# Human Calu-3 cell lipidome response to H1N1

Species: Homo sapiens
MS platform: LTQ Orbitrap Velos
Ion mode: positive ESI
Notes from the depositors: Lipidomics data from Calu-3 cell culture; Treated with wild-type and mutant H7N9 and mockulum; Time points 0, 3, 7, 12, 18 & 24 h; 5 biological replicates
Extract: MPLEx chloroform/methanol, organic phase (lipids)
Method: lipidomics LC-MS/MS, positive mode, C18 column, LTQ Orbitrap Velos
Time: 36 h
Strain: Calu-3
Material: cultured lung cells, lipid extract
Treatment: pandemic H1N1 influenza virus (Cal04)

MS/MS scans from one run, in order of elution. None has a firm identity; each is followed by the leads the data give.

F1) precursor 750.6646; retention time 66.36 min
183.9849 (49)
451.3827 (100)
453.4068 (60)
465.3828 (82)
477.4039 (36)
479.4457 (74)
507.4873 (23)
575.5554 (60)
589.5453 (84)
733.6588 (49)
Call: Best ion formula, uncertain: C46H88NO6+. This scan alone may not settle the call.

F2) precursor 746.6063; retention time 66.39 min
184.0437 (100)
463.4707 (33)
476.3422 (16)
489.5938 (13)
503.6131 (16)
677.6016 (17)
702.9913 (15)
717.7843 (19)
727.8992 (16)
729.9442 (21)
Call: Best ion formula, uncertain: C42H85NO7P+.

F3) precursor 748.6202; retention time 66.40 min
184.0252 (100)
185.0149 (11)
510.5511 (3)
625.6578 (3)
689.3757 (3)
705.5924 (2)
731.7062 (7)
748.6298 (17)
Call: Best ion formula, uncertain: C42H87NO7P+. This scan alone may not settle the call.

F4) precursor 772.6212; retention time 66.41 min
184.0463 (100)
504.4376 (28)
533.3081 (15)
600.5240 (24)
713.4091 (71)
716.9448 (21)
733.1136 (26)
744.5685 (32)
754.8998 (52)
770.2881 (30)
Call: Best ion formula, uncertain: C44H87NO7P+.

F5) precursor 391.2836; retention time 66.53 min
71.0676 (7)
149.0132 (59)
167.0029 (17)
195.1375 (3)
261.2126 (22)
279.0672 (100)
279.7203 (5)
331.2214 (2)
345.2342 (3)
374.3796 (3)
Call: Best ion formula, uncertain: C24H39O4+. This scan alone may not settle the call. Much of the strong signal is not assigned to this ion.

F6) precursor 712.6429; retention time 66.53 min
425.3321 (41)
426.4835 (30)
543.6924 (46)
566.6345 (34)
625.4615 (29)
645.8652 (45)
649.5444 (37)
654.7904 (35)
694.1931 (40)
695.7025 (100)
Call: Ion formula C43H86NO6+; adduct and structure open. This scan alone may not settle the call.

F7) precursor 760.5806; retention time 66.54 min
183.9642 (100) [C2H3NO7P+]
184.9621 (3)
495.7083 (3)
504.6512 (2)
701.6896 (3)
741.7755 (3)
742.6274 (4)
743.5840 (3)
Call: A weak lead: PC 34:1, C42H82NO8P, [M+H]+. Estimated probability 0.50.

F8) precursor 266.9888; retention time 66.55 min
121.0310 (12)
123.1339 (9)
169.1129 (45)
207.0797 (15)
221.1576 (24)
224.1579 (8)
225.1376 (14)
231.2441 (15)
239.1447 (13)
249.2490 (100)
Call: Reads as inorganic or metal-containing ion. This scan alone may not settle the call. Estimated probability 0.78.
